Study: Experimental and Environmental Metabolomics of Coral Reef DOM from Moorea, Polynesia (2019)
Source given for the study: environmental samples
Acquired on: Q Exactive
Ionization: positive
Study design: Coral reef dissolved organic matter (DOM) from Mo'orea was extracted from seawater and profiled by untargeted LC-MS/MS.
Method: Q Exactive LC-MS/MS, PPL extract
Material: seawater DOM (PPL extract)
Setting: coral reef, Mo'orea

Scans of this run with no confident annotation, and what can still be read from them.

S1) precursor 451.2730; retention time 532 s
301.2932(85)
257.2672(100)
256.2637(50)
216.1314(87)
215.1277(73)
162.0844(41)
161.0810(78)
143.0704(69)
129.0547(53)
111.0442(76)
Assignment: Ion formula C21H40NO9+; adduct and structure open. What was isolated is the M+1 isotope of that ion.

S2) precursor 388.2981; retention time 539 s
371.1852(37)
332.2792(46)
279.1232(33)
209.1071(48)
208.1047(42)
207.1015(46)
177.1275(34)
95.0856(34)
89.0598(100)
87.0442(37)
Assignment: Low-mass fragments fit 95.0856 C7H11+, 89.0598 C4H9O2+, 87.0442 C4H7O2+. Often a marker: 89.0598 (polyethylene glycol unit); isomers are possible. Formula: undetermined. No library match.

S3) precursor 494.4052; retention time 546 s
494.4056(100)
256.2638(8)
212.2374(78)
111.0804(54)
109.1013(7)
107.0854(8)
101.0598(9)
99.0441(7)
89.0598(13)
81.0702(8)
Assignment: Best ion formula, uncertain: C26H56NO7+. This ion alone may not settle the call.
Annotated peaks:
  494.4056 = precursor
  256.2638 = C16H34NO+
  212.2374 = C14H30N+
  111.0804 = C7H11O+
  109.1013 = C8H13+
  107.0854 = C8H11+
  101.0598 = C5H9O2+
  99.0441 = C5H7O2+
  81.0702 = C6H9+

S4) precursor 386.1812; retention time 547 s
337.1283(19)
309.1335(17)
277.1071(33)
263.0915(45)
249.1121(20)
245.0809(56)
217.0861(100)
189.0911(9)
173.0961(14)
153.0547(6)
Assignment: C18H28NO8+; most likely C18H24O8 as [M+NH4]+. No structure assigned. Much of the strong signal is not assigned to this ion.

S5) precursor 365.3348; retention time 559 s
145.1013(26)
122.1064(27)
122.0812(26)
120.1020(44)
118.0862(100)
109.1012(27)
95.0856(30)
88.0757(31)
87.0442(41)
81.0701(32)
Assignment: Low-mass fragments fit 145.1013 C11H13+, 122.0812 C4H12NO3+, 120.1020 C5H14NO2+, 118.0862 C5H12NO2+, 109.1012 C8H13+, 95.0856 C7H11+, 88.0757 C4H10NO+, 87.0442 C4H7O2+, 81.0701 C6H9+. Formula: undetermined. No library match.

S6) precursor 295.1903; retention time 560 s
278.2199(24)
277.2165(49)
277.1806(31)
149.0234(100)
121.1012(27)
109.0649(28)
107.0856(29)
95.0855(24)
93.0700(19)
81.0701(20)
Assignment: C17H27O4+; most likely C17H26O4 as [M+H]+. No structure assigned.
Annotated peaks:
  277.1806 = C17H25O3+ (H2O lost)
  149.0234 = C8H5O3+ (C9H22O lost)
  121.1012 = C9H13+ (C8H14O4 lost)
  109.0649 = C7H9O+ (C10H18O3 lost)
  107.0856 = C8H11+ (C9H16O4 lost)
  95.0855 = C7H11+
  93.0700 = C7H9+
  81.0701 = C6H9+

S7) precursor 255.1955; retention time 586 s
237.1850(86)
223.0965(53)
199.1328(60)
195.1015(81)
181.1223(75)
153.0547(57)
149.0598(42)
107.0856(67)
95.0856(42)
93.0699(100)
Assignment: C15H27O3+; most likely C15H26O3 as [M+H]+. No structure assigned.
Annotated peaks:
  237.1850 = C15H25O2+ (H2O lost)
  199.1328 = C11H19O3+ (C4H8 lost)
  181.1223 = C11H17O2+ (C4H10O lost)
  107.0856 = C8H11+ (C7H16O3 lost)
  95.0856 = C7H11+ (C8H16O3 lost)
  93.0699 = C7H9+ (C8H18O3 lost)

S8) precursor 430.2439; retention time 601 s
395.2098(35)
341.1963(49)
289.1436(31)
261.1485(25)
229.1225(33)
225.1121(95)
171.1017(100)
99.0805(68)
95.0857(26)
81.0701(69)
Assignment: C21H36NO8+; most likely C21H32O8 as [M+NH4]+. No structure assigned.
Annotated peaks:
  341.1963 = C18H29O6+ (C3H7NO2 lost)
  229.1225 = C15H17O2+
  225.1121 = C12H17O4+
  171.1017 = C9H15O3+
  99.0805 = C6H11O+
  95.0857 = C7H11+
  81.0701 = C6H9+

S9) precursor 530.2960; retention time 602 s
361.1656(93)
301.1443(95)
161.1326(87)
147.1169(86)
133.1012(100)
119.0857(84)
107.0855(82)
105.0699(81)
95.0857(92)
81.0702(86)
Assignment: Best ion formula, uncertain: C26H44NO10+.
Annotated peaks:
  161.1326 = C12H17+
  147.1169 = C11H15+
  133.1012 = C10H13+
  119.0857 = C9H11+
  107.0855 = C8H11+
  105.0699 = C8H9+
  95.0857 = C7H11+
  81.0702 = C6H9+

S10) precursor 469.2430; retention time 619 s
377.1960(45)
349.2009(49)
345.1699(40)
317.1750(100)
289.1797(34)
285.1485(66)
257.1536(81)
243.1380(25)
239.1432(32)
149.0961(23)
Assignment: C24H37O9+; most likely C24H36O9 as [M+H]+. No structure assigned.
Annotated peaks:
  377.1960 = C21H29O6+ (C3H8O3 lost)
  349.2009 = C20H29O5+ (C4H8O4 lost)
  317.1750 = C19H25O4+ (C5H12O5 lost)
  289.1797 = C18H25O3+ (C6H12O6 lost)
  257.1536 = C17H21O2+
  243.1380 = C16H19O2+
  239.1432 = C17H19O+
  149.0961 = C10H13O+

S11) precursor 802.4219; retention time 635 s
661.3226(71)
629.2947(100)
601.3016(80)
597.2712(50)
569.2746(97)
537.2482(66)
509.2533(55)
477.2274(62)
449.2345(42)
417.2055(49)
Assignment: Formula: undetermined. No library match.

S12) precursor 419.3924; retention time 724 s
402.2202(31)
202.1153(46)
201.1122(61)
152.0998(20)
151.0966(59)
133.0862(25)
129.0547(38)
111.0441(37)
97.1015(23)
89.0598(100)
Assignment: C24H52NO4+; most likely C24H48O4 as [M+NH4]+. No structure assigned. Likely class: Organooxygen compounds. What was isolated is the M+1 isotope of that ion.
